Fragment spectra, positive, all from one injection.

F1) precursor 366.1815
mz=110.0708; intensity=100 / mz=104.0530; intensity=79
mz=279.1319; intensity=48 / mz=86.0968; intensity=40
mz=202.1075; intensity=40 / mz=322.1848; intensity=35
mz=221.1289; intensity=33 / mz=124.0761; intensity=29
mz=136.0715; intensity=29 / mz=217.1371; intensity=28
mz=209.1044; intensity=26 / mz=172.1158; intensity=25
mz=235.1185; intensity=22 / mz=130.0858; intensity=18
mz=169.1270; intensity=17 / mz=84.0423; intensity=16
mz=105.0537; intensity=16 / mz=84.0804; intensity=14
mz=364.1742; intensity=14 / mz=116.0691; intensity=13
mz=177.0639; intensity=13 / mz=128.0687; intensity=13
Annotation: By mass alone: 130.0858 C6H12NO2+, 124.0761 C7H10NO+, 110.0708 C5H8N3+, 86.0968 C5H12N+, 84.0804 C5H10N+. Often a marker: 110.0708 (histidine immonium), 86.0968 (leucine or isoleucine immonium); isomers are possible. Formula: undetermined. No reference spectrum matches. Retention 142 s.

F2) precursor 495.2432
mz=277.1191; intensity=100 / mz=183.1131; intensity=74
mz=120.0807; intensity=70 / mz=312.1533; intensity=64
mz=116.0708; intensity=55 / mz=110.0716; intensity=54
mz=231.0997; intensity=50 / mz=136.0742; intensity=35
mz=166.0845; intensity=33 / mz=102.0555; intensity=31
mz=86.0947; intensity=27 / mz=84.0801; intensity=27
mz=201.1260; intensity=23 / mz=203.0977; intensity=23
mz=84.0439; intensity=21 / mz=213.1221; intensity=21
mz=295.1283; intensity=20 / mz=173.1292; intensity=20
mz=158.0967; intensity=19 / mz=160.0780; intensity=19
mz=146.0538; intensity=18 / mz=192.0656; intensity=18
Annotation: Likely formula C23H34N4O8 ([M+H]+, ion C23H35N4O8+). A better scan would help confirm this. Confidence 0.90. Retention 143 s.
Chance of each structure for C23H34N4O8 [M+H]+: CC(C)C(N)C(=O)NC(C(=O)NC(CCC(=O)O)C(=O)NC(Cc1ccccc1)C(=O)O)C(C)O (in silico), p=0.14 | not listed, p=0.86
Peak formulas, by exact mass: 312.1533: C14H22N3O5+ | 295.1283: C14H19N2O5+ | 231.0997: C12H13N3O2+• | 213.1221: C10H17N2O3+ | 192.0656: C10H10NO3+ | 183.1131: C9H15N2O2+ | 166.0845: C7H10N4O+• | 158.0967: C11H12N+ | 136.0742: C6H8N4+• | 120.0807: C8H10N+ | 116.0708: C5H10NO2+ | 110.0716: C5H8N3+ | 102.0555: C4H8NO2+ | 84.0801: C5H10N+ | 84.0439: C4H6NO+

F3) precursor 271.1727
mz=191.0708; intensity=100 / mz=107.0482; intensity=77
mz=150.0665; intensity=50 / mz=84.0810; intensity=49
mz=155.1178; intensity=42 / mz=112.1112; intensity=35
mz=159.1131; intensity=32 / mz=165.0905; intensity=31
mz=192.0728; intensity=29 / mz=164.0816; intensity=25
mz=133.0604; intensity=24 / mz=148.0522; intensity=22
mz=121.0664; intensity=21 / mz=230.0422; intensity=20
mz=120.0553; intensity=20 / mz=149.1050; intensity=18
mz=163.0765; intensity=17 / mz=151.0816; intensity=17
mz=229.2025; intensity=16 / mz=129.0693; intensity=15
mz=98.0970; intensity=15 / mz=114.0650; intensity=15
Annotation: By mass alone: 112.1112 C7H14N+, 84.0810 C5H10N+. Often a marker: 84.0810 (lysine or pipecolate immonium); isomers are possible. Formula: undetermined. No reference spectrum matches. Retention 143 s.

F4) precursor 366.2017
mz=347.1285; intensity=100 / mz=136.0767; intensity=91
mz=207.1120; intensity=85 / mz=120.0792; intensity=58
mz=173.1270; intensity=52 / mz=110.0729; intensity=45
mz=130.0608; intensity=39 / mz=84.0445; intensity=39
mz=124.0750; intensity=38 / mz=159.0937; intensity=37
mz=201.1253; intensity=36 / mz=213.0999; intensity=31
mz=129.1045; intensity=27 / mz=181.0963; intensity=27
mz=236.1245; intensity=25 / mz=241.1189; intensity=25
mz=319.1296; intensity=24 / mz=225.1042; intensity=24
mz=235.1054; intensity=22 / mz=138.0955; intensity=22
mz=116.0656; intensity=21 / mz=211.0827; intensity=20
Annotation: Tentative composition C18H28N3O5+. A better scan would help confirm this. Retention 144 s.

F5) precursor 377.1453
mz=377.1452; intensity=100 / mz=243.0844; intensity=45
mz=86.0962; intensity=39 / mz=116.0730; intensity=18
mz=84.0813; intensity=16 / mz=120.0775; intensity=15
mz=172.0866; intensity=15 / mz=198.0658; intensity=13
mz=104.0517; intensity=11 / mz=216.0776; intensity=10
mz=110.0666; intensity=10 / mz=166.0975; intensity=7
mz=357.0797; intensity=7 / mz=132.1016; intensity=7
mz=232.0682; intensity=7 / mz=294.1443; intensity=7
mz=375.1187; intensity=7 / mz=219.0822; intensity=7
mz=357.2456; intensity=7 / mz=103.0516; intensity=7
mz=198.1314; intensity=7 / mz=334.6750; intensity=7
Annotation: [M+H]+ of C17H20N4O6; best candidate, uncertain: Riboflavin, Cc1cc2nc3c(=O)[nH]c(=O)nc-3n(CC(O)C(O)C(O)CO)c2cc1C. Class: Pteridines and derivatives. Confidence 0.56. Retention 144 s.
Chance of each structure for C17H20N4O6 [M+H]+: Riboflavin, Cc1cc2nc3c(=O)[nH]c(=O)nc-3n(CC(O)C(O)C(O)CO)c2cc1C, p=0.56 | Cc1ccc2c(nc3c(=O)[nH]c(=O)nc-3n2CC(O)C(O)C(O)CO)c1C, p=0.09 | not listed, p=0.35
Peak formulas, by exact mass: 377.1452: C17H21N4O6+ (precursor) | 294.1443: C14H20N3O4+ (C3HNO2 lost) | 243.0844: C9H13N3O5+• | 232.0682: C8H12N2O6+• | 216.0776: C13H12O3+• | 198.0658: C11H8N3O+ | 172.0866: C10H10N3+ | 166.0975: C8H12N3O+ | 132.1016: C6H14NO2+ | 86.0962: C5H12N+ | 84.0813: C5H10N+

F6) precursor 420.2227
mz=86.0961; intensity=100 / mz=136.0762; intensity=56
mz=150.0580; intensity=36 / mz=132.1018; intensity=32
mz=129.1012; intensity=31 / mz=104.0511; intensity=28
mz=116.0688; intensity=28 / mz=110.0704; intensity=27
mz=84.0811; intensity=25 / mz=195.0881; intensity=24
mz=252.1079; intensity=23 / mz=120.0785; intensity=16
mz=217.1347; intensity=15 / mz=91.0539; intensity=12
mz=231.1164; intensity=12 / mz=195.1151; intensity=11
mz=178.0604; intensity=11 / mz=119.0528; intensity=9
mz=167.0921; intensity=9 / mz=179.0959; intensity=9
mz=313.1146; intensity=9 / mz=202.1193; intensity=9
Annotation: By mass alone: 132.1018 C6H14NO2+, 110.0704 C5H8N3+, 91.0539 C7H7+, 86.0961 C5H12N+, 84.0811 C5H10N+. Often a marker: 110.0704 (histidine immonium), 86.0961 (leucine or isoleucine immonium), 84.0811 (lysine or pipecolate immonium); isomers are possible. Formula: undetermined. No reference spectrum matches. Retention 145 s.

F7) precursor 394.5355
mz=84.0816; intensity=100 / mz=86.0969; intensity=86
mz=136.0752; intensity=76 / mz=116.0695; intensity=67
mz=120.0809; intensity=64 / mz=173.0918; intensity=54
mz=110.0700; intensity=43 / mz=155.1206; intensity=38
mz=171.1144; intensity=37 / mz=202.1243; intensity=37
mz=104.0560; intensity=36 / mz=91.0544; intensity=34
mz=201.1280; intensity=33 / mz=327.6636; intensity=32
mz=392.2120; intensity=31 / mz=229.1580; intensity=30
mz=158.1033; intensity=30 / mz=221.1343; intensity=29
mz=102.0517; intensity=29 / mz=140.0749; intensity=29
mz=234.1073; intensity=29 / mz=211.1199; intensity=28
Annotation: By mass alone: 173.0918 C7H13N2O3+, 136.0752 C8H10NO+, 120.0809 C8H10N+, 91.0544 C7H7+, 86.0969 C5H12N+. Often a marker: 136.0752 (tyrosine immonium), 120.0809 (phenylalanine immonium), 91.0544 (benzyl or tropylium); isomers are possible. Formula: undetermined. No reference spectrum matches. Retention 145 s.

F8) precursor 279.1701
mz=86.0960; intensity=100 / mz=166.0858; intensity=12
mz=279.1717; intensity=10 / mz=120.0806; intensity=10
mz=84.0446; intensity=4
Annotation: [M+H]+ of C15H22N2O3; probably H-Ile-Phe, CCC(C)C(N)C(=O)NC(Cc1ccccc1)C(=O)O or a near isomer. Class: Carboxylic acids and derivatives. Confidence 0.70. Retention 146 s.
Chance of each structure for C15H22N2O3 [M+H]+: H-Ile-Phe, CCC(C)C(N)C(=O)NC(Cc1ccccc1)C(=O)O, p=0.34 | H-Leu-Phe-OH, CC(C)CC(N)C(=O)NC(Cc1ccccc1)C(=O)O, p=0.22 | not listed, p=0.44
Peak formulas, by exact mass: 279.1717: C15H23N2O3+ (precursor) | 166.0858: C9H12NO2+ | 120.0806: C8H10N+ | 86.0960: C5H12N+ | 84.0446: C4H6NO+

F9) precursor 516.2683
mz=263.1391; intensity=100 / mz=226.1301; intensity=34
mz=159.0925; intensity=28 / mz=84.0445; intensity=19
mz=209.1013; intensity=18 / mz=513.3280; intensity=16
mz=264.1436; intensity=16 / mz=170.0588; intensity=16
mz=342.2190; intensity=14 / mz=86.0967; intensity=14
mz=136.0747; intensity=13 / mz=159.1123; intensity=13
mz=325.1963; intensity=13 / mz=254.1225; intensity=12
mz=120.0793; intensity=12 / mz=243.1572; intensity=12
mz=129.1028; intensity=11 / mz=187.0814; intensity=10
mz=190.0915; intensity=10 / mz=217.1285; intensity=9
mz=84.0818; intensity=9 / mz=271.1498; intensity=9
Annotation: By mass alone: 159.1123 C7H15N2O2+, 86.0967 C5H12N+, 84.0445 C4H6NO+. Often a marker: 84.0445 (glutamate or glutamine fragment); isomers are possible. Formula: undetermined. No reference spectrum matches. Retention 147 s.

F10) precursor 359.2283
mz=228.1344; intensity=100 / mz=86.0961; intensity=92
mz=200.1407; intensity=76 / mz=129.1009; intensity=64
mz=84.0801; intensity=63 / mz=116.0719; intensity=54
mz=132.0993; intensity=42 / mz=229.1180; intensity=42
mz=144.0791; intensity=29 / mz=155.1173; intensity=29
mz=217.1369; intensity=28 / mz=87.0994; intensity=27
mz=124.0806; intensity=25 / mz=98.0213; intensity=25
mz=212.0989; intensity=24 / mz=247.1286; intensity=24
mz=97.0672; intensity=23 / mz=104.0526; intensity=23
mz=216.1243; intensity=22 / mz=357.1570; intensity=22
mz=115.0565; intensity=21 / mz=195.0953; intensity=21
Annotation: Tentative composition C16H31N4O5+. Confidence 0.55. Retention 148 s.
Chance of each structure for C16H30N4O5 [M+H]+: Ile-Asn-Ile, CCC(C)C(N)C(=O)NC(CC(N)=O)C(=O)NC(C(=O)O)C(C)CC, p=0.05 | Leu-Asn-Leu, CC(C)CC(N)C(=O)NC(CC(N)=O)C(=O)NC(CC(C)C)C(=O)O, p=0.05 | not listed, p=0.90
Peak formulas, by exact mass: 247.1286: C10H19N2O5+ | 229.1180: C10H17N2O4+ | 228.1344: C10H18N3O3+ | 216.1243: C13H16N2O+• | 155.1173: C8H15N2O+ | 86.0961: C5H12N+ | 84.0801: C5H10N+

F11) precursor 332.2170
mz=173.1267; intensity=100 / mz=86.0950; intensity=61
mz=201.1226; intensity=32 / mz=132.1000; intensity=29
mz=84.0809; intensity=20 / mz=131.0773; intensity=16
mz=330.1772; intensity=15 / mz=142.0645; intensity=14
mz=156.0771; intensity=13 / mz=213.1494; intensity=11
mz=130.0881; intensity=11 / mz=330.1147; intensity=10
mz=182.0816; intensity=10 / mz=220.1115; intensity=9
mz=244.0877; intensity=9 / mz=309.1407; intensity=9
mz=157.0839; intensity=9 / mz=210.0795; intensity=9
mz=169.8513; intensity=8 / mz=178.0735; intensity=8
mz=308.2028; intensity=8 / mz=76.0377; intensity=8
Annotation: Composition C15H30N3O5+; not identified further. A better scan would help confirm this. Retention 149 s.

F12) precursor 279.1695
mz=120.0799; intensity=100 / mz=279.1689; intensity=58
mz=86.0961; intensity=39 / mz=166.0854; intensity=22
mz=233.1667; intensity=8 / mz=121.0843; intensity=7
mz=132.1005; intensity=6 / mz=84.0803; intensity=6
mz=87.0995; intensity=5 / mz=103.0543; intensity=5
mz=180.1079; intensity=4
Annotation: [M+H]+ of C15H22N2O3; a weak lead is H-Phe-Leu-OH, CC(C)CC(NC(=O)C(N)Cc1ccccc1)C(=O)O or something close to it. Class: Carboxylic acids and derivatives. Confidence 0.53. Retention 150 s.
Peak formulas, by exact mass: 166.0854: C9H12NO2+ | 120.0799: C8H10N+ | 103.0543: C8H7+ | 86.0961: C5H12N+ | 84.0803: C5H10N+

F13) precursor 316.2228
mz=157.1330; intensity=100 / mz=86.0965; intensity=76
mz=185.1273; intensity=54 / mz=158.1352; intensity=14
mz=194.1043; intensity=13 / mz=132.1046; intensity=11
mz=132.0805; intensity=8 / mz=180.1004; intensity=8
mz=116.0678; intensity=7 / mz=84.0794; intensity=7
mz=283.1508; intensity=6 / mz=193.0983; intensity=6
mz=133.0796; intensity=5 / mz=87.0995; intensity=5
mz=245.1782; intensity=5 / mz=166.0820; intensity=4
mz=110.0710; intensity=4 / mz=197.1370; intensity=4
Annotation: Likely formula C15H29N3O4 ([M+H]+, ion C15H30N3O4+). A better scan would help confirm this. Confidence 0.72. Retention 151 s.
Chance of each structure for C15H29N3O4 [M+H]+: Ile-Ala-Ile, CCC(C)C(N)C(=O)NC(C)C(=O)NC(C(=O)O)C(C)CC, p=0.08 | Ala-Ile-Ile, CCC(C)C(NC(=O)C(NC(=O)C(C)N)C(C)CC)C(=O)O, p=0.05 | Ala-Leu-Leu, CC(C)CC(NC(=O)C(CC(C)C)NC(=O)C(C)N)C(=O)O, p=0.05 | Ala-Leu-Ile, CCC(C)C(NC(=O)C(CC(C)C)NC(=O)C(C)N)C(=O)O, p=0.04 | Leu-Ala-Leu, CC(C)CC(N)C(=O)NC(C)C(=O)NC(CC(C)C)C(=O)O, p=0.04 | not listed, p=0.74
Peak formulas, by exact mass: 185.1273: C9H17N2O2+ | 166.0820: C4H12N3O4+ | 157.1330: C8H17N2O+ | 132.0805: C9H10N+ | 110.0710: C5H8N3+ | 86.0965: C5H12N+

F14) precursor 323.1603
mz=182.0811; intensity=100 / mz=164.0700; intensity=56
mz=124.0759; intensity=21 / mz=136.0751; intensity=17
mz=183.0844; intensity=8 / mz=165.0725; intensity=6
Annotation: Tentative composition C16H23N2O5+. Confidence 0.51. Retention 153 s.
Peak formulas, by exact mass: 182.0811: C9H12NO3+ | 164.0700: C9H10NO2+ | 136.0751: C8H10NO+ | 124.0759: C7H10NO+

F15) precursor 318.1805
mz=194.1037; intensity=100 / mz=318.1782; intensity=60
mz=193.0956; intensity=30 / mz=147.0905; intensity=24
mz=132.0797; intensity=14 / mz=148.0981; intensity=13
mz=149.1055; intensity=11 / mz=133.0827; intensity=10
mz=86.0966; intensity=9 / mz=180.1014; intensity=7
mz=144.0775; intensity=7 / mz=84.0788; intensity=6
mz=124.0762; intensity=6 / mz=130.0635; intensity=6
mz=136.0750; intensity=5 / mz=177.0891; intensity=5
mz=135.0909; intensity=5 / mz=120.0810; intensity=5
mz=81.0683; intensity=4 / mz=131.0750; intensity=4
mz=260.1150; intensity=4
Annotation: By mass alone: 135.0909 C8H11N2+, 132.0797 C9H10N+, 86.0966 C5H12N+. Formula: undetermined. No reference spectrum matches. Retention 154 s.

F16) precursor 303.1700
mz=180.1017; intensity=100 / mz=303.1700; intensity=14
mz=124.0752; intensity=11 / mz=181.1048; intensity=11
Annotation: Tentative composition C17H23N2O3+. Confidence 0.53. Retention 157 s.
Peak formulas, by exact mass: 303.1700: C17H23N2O3+ (precursor) | 180.1017: C10H14NO2+ | 124.0752: C7H10NO+

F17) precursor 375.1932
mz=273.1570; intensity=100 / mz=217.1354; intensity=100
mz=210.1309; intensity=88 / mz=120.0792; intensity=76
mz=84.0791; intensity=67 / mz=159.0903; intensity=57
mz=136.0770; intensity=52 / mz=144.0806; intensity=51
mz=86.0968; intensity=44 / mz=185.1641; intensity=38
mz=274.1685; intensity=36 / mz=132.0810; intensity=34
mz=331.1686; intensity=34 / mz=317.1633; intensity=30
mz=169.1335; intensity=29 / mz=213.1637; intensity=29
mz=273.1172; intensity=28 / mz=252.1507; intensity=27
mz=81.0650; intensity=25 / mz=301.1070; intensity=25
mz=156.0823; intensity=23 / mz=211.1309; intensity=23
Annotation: By mass alone: 169.1335 C9H17N2O+, 144.0806 C10H10N+, 132.0810 C9H10N+, 86.0968 C5H12N+. Often a marker: 86.0968 (leucine or isoleucine immonium); isomers are possible. Formula: undetermined. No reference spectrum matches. Retention 159 s.

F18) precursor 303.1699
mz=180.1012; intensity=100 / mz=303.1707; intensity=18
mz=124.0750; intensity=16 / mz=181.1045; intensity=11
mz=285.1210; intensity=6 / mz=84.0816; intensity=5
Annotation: Tentative composition C17H23N2O3+. Confidence 0.53. Retention 159 s.
Peak formulas, by exact mass: 303.1707: C17H23N2O3+ (precursor) | 180.1012: C10H14NO2+ | 124.0750: C7H10NO+

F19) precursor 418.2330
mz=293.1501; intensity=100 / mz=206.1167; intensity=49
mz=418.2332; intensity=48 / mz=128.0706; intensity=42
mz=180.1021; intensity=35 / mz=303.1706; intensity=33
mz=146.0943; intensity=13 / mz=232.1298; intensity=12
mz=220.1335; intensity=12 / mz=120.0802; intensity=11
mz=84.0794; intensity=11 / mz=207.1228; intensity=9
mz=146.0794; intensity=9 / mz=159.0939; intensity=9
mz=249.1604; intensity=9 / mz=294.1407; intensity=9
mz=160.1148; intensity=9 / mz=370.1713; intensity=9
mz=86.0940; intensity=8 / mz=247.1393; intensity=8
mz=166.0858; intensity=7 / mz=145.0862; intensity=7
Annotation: Tentative composition C22H32N3O5+. Confidence 0.57. Retention 160 s.
Peak formulas, by exact mass: 418.2332: C22H32N3O5+ (precursor) | 303.1706: C17H23N2O3+ | 293.1501: C15H21N2O4+ | 220.1335: C13H18NO2+ | 206.1167: C12H16NO2+ | 180.1021: C10H14NO2+ | 166.0858: C9H12NO2+ | 145.0862: C7H13O3+ | 128.0706: C6H10NO2+ | 120.0802: C8H10N+

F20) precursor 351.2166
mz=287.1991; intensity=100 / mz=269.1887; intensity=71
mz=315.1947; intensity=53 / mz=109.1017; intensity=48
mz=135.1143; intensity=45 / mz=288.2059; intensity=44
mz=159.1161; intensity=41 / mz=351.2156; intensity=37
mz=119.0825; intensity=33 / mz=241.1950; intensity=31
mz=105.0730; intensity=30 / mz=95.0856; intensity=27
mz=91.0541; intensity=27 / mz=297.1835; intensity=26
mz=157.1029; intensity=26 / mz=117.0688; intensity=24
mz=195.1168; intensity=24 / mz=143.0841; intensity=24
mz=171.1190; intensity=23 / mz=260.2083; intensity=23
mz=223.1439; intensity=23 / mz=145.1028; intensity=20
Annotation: Losses from the precursor: 2 H2O to 315.1947, 3 H2O to 297.1835. By mass alone: 159.1161 C12H15+, 95.0856 C7H11+, 91.0541 C7H7+. Often a marker: 91.0541 (benzyl or tropylium); isomers are possible. Formula: undetermined. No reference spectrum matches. Retention 164 s.

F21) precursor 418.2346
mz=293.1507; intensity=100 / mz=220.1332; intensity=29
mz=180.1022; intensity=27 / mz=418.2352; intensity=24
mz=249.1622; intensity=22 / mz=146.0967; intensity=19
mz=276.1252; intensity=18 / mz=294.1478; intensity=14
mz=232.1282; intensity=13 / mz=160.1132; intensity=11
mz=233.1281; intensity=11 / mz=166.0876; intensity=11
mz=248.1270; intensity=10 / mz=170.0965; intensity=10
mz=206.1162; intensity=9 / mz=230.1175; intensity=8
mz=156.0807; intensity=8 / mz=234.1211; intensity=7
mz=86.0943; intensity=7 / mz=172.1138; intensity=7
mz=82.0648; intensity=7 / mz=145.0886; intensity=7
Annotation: Tentative composition C23H28N7O+. Confidence 0.57. Retention 164 s.
Peak formulas, by exact mass: 418.2352: C23H28N7O+ (precursor) | 294.1478: C17H18N4O+• | 293.1507: C16H17N6+ | 276.1252: C18H16N2O+• | 170.0965: C12H12N+ | 156.0807: C11H10N+ | 146.0967: C10H12N+ | 82.0648: C5H8N+

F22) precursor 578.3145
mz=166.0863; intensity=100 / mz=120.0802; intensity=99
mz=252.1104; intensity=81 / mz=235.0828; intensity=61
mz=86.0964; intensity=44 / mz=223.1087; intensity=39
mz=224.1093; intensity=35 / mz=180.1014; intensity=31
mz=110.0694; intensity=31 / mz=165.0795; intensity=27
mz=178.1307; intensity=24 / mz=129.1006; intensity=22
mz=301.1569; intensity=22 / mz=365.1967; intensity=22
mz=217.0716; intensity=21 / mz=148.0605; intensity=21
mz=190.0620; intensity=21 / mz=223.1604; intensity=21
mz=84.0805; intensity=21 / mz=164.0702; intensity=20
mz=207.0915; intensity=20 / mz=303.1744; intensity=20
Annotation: By mass alone: 166.0863 C9H12NO2+, 120.0802 C8H10N+, 86.0964 C5H12N+, 84.0805 C5H10N+. Often a marker: 120.0802 (phenylalanine immonium), 86.0964 (leucine or isoleucine immonium), 84.0805 (lysine or pipecolate immonium); isomers are possible. Formula: undetermined. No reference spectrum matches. Retention 164 s.

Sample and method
Organism: Homo sapiens
MS platform: maXis
Material: feces
Clinical group: healthy
Method: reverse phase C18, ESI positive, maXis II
Extract: methanol-water (1:1)
Study: twin study
Keywords: fecal, NAFLD, twins
MassIVE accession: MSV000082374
